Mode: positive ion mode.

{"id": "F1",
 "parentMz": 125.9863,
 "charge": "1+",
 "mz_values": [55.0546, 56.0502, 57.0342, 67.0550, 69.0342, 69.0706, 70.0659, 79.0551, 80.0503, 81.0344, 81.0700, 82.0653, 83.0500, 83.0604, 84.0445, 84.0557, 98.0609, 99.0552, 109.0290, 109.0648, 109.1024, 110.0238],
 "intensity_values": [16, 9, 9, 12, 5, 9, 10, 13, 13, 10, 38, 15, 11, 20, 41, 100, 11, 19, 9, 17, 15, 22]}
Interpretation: Reads as inorganic or metal-containing ion. This scan alone may not settle the call. Observed at 3 s.

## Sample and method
Source: Mus musculus
MS platform: Q-Exactive
Preparation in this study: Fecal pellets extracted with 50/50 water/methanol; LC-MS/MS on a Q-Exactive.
Treatment: room air control
Time: collection 8
Cage: 8
Medium: high-fat diet
Genotype: LDLR knockout
Extract: 50/50 water/methanol
Setting: On counter
Dose: 6 weeks
Latitude and longitude as deposited: 32.84 N, 117.26 W
Material: feces
Dataset: Mouse Fecal Metabolites
MassIVE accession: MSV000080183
